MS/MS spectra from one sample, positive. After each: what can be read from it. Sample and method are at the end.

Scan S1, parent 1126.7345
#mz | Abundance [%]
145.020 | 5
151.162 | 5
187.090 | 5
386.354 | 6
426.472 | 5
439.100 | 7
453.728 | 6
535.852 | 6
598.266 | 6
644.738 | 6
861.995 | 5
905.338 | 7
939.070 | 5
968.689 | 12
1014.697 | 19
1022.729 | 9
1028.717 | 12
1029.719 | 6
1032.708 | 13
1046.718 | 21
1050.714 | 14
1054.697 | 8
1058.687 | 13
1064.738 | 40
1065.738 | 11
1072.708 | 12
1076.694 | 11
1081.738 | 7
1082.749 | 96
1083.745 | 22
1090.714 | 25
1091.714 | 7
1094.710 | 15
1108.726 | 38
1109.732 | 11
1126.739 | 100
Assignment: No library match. No formula scored well. Precursor loses H2O to 1108.726, CH4O to 1094.710, 2 H2O to 1090.714. RT 6.6 min.

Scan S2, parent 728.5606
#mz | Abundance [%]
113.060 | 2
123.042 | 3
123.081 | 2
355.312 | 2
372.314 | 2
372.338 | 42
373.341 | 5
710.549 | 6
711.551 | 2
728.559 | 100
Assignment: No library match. No formula scored well. Precursor loses H2O to 710.549. Small ions: 113.060 C6H9O2+. RT 6.6 min.

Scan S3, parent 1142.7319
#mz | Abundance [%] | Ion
126.971 | 5 | 
386.354 | 5 | C25H44N3+
760.584 | 3 | C44H78N3O7+
1002.697 | 4 | 
1020.711 | 5 | C56H98N3O13+
1038.724 | 6 | C56H100N3O14+
1044.714 | 6 | 
1062.721 | 16 | C58H100N3O14+
1063.724 | 5 | 
1080.732 | 44 | C58H102N3O15+
1081.733 | 12 | 
1098.743 | 73 | C58H104N3O16+
1099.746 | 23 | 
1106.713 | 15 | C59H100N3O16+
1107.716 | 6 | 
1124.722 | 37 | C59H102N3O17+
1125.726 | 10 | 
1142.733 | 100 | C59H104N3O18+ precursor
Assignment: [M+H]+ of C59H103N3O18; a weak lead is Niphimycin, CNC(=N)NCCCC=CCCCC(C)CC(C)C1OC(=O)C(C)C(O)C=CC(C)C(O)CC(O)C(C)C(O)CCC(C)C(O)CC2(O)OC(CC(OC(=O)CC(=O)O)CC(O)CC(O)C(C)C(O)C=CC=CC1C)CC(O)C2O or something close to it. Class: Macrolides and analogues. Confidence 0.52. RT 6.6 min.
Structure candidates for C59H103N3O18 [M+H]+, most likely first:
- 25% Niphimycin, CNC(=N)NCCCC=CCCCC(C)CC(C)C1OC(=O)C(C)C(O)C=CC(C)C(O)CC(O)C(C)C(O)CCC(C)C(O)CC2(O)OC(CC(OC(=O)CC(=O)O)CC(O)CC(O)C(C)C(O)C=CC=CC1C)CC(O)C2O
- 21% Scopafungin, CC(CCCC=CCCCN(C)C(=N)N)CC(C)C1OC(=O)C(C)C(O)C=CC(C)C(O)C(C)C(O)C(C)C(O)CCCC(O)CC2(O)OC(CC(OC(=O)CC(=O)O)CC(O)CC(O)C(C)C(O)C=CC=CC1C)CC(O)C2O
- 11% niphimycin C, CN=C(N)NCCCC=CCCCC(C)CC(C)C1OC(=O)C(C)C(O)C=CC(C)C(O)CC(O)C(C)C(O)CCC(C)C(O)CC2(O)OC(CC(O)CC(OC(=O)CC(=O)O)CC(O)C(C)C(O)C=CC=CC1C)CC(O)C2O
- 43% other

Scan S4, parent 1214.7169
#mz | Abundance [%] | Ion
130.080 | 6 | 
134.968 | 6 | 
355.311 | 5 | C24H39N2+
372.338 | 18 | C24H42N3+
746.569 | 10 | C43H76N3O7+
1012.686 | 8 | C57H94N3O12+
1030.695 | 18 | C57H96N3O13+
1048.706 | 18 | C57H98N3O14+
1049.707 | 4 | 
1056.673 | 4 | 
1066.716 | 7 | C57H100N3O15+
1072.708 | 5 | C59H98N3O14+
1074.685 | 13 | C58H96N3O15+
1090.717 | 17 | C59H100N3O15+
1092.696 | 14 | C58H98N3O16+
1108.727 | 47 | C59H102N3O16+
1109.730 | 10 | 
1110.705 | 7 | C58H100N3O17+
1126.737 | 54 | C59H104N3O17+
1127.740 | 11 | 
1128.719 | 6 | C58H102N3O18+
1134.706 | 16 | C60H100N3O17+
1152.717 | 55 | C60H102N3O18+
1153.719 | 12 | 
1170.727 | 91 | C60H104N3O19+
1171.730 | 20 | 
1178.696 | 14 | C61H100N3O19+
1196.706 | 46 | C61H102N3O20+
1197.711 | 11 | 
1214.717 | 100 | C61H104N3O21+ precursor
Assignment: [M+H]+ of C61H103N3O21; a weak lead is Malonylniphimycin, CNC(=N)NCCCC=CCCCC(C)CC(C)C1OC(=O)C(C)C(O)C=CC(C)C(O)CC(O)C(C)C(O)CCC(C)C(O)CC2(O)OC(CC(OC(=O)CC(=O)O)CC(O)CC(O)CC(O)C=CC=CC1C)CC(OC(=O)CC(=O)O)C2O or something close to it. Class: Carboxylic acids and derivatives. Confidence 0.52. RT 6.7 min.
Structure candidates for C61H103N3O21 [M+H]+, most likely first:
- 18% Malonylniphimycin, CNC(=N)NCCCC=CCCCC(C)CC(C)C1OC(=O)C(C)C(O)C=CC(C)C(O)CC(O)C(C)C(O)CCC(C)C(O)CC2(O)OC(CC(OC(=O)CC(=O)O)CC(O)CC(O)CC(O)C=CC=CC1C)CC(OC(=O)CC(=O)O)C2O
- 82% other

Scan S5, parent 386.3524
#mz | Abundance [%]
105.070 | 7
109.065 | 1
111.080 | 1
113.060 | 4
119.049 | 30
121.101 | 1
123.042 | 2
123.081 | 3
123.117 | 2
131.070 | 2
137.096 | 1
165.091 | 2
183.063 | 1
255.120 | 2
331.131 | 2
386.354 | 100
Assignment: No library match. No formula scored well. Small ions: 165.091 C10H13O2+, 131.070 C6H11O3+, 123.117 C9H15+, 123.081 C8H11O+, 113.060 C6H9O2+, 105.070 C8H9+. RT 6.7 min.

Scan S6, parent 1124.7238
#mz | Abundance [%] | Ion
118.076 | 4 | 
120.081 | 4 | C8H10N+
124.969 | 4 | 
369.327 | 5 | C25H41N2+
1002.704 | 5 | 
1020.703 | 8 | C57H98NO14+
1026.696 | 8 | 
1044.711 | 40 | C58H98N3O13+
1045.710 | 13 | 
1062.722 | 100 | C58H100N3O14+
1063.727 | 26 | 
1080.733 | 92 | C58H102N3O15+
1081.738 | 27 | 
1088.697 | 18 | 
1089.699 | 4 | 
1106.712 | 72 | C59H100N3O16+
1107.715 | 16 | 
1124.723 | 73 | C59H102N3O17+ precursor
Assignment: Ion C59H102N3O17+, likely [M+H]+ of C59H101N3O17; structure open. Confidence 0.80. RT 6.7 min.

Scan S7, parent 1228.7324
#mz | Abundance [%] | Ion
369.327 | 6 | C25H41N2+
386.354 | 18 | C25H44N3+
460.391 | 4 | C28H50N3O2+
760.584 | 8 | C44H78N3O7+
1026.702 | 7 | C58H96N3O12+
1044.711 | 17 | C58H98N3O13+
1062.722 | 20 | C58H100N3O14+
1063.726 | 4 | 
1080.733 | 10 | C58H102N3O15+
1086.722 | 4 | C60H100N3O14+
1088.701 | 13 | C59H98N3O15+
1104.733 | 22 | C60H102N3O15+
1106.712 | 15 | C59H100N3O16+
1122.743 | 60 | C60H104N3O16+
1123.747 | 12 | 
1124.722 | 7 | C59H102N3O17+
1140.753 | 63 | C60H106N3O17+
1141.756 | 15 | 
1142.733 | 6 | C59H104N3O18+
1148.723 | 16 | C61H102N3O17+
1166.733 | 60 | C61H104N3O18+
1167.735 | 14 | 
1184.743 | 97 | C61H106N3O19+
1185.747 | 26 | 
1192.712 | 11 | C62H102N3O19+
1210.723 | 41 | C62H104N3O20+
1211.725 | 10 | 
1228.733 | 100 | C62H106N3O21+ precursor
Assignment: [M+H]+ of C62H105N3O21; a weak lead is Niphimycin E, CNC(=N)NCCCC=CCCCC(C)CC(C)C1OC(=O)C(C)C(O)C=CC(C)C(O)CC(O)C(C)C(O)CCC(C)C(OC(=O)CC(=O)O)CC2(O)OC(CC(OC(=O)CC(=O)O)CC(O)CC(O)C(C)C(O)C=CC=CC1C)CC(O)C2O or something close to it. Class: Carboxylic acids and derivatives. Confidence 0.51. RT 6.7 min.
Structure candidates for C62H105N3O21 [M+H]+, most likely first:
- 16% 19-O-malonylniphimycin, CNC(=N)NCCCC=CCCCC(C)CC(C)C1OC(=O)C(C)C(O)C=CC(C)C(O)CC(O)C(C)C(O)CCC(C)C(O)CC2(O)OC(CC(OC(=O)CC(=O)O)CC(O)CC(O)C(C)C(O)C=CC=CC1C)CC(OC(=O)CC(=O)O)C2O
- 9% Niphimycin D, CN=C(N)NCCCC=CCCCC(C)CC(C)C1OC(=O)C(C)C(O)C=CC(C)C(O)CC(O)C(C)C(O)CCC(C)C(O)CC2(O)OC(CC(O)CC(OC(=O)CC(=O)O)CC(O)C(C)C(O)C=CC=CC1C)CC(OC(=O)CC(=O)O)C2O
- 4% Niphimycin E, CNC(=N)NCCCC=CCCCC(C)CC(C)C1OC(=O)C(C)C(O)C=CC(C)C(O)CC(O)C(C)C(O)CCC(C)C(OC(=O)CC(=O)O)CC2(O)OC(CC(OC(=O)CC(=O)O)CC(O)CC(O)C(C)C(O)C=CC=CC1C)CC(O)C2O
- 3% CNC(=N)NCCCC=CCCCC(C)CC(C)C1OC(=O)C(C)C(O)C=CC(C)C(O)CC(O)C(C)C(O)CCC(C)C(O)CC2(O)OC(CC(OC(=O)CC(=O)O)CC(O)CC(O)C(C)C(O)C=CC=CC1C)CC(O)C2OC(=O)CC(=O)O
- 68% other

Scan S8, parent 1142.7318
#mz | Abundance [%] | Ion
126.965 | 3 | 
126.971 | 4 | 
261.038 | 5 | 
335.075 | 3 | 
386.355 | 3 | 
760.584 | 3 | C44H78N3O7+
1002.704 | 2 | 
1020.705 | 7 | C53H100N2O16+•
1038.719 | 5 | 
1044.711 | 3 | C58H98N3O13+
1047.732 | 3 | 
1062.723 | 16 | C58H100N3O14+
1063.724 | 4 | 
1073.710 | 4 | C56H101N2O17+
1074.715 | 2 | 
1080.733 | 40 | C58H102N3O15+
1081.737 | 11 | 
1088.708 | 3 | C57H102NO18+
1091.719 | 4 | 
1098.742 | 57 | C58H104N3O16+
1099.746 | 20 | 
1106.712 | 8 | C59H100N3O16+
1107.711 | 3 | 
1124.722 | 30 | C59H102N3O17+
1125.725 | 10 | 
1142.733 | 100 | C59H104N3O18+ precursor
Assignment: [M+H]+ of C59H103N3O18; a weak lead is Niphimycin, CNC(=N)NCCCC=CCCCC(C)CC(C)C1OC(=O)C(C)C(O)C=CC(C)C(O)CC(O)C(C)C(O)CCC(C)C(O)CC2(O)OC(CC(OC(=O)CC(=O)O)CC(O)CC(O)C(C)C(O)C=CC=CC1C)CC(O)C2O or something close to it. Class: Macrolides and analogues. Confidence 0.52. RT 6.7 min.
Structure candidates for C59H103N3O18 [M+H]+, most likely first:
- 25% Niphimycin, CNC(=N)NCCCC=CCCCC(C)CC(C)C1OC(=O)C(C)C(O)C=CC(C)C(O)CC(O)C(C)C(O)CCC(C)C(O)CC2(O)OC(CC(OC(=O)CC(=O)O)CC(O)CC(O)C(C)C(O)C=CC=CC1C)CC(O)C2O
- 21% Scopafungin, CC(CCCC=CCCCN(C)C(=N)N)CC(C)C1OC(=O)C(C)C(O)C=CC(C)C(O)C(C)C(O)C(C)C(O)CCCC(O)CC2(O)OC(CC(OC(=O)CC(=O)O)CC(O)CC(O)C(C)C(O)C=CC=CC1C)CC(O)C2O
- 11% niphimycin C, CN=C(N)NCCCC=CCCCC(C)CC(C)C1OC(=O)C(C)C(O)C=CC(C)C(O)CC(O)C(C)C(O)CCC(C)C(O)CC2(O)OC(CC(O)CC(OC(=O)CC(=O)O)CC(O)C(C)C(O)C=CC=CC1C)CC(O)C2O
- 43% other

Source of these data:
Acquired on: Q Exactive
Method: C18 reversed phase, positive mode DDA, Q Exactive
Run type: pooled QC
Title: 100 actinobacteria strains in ISP-2 media
Tags: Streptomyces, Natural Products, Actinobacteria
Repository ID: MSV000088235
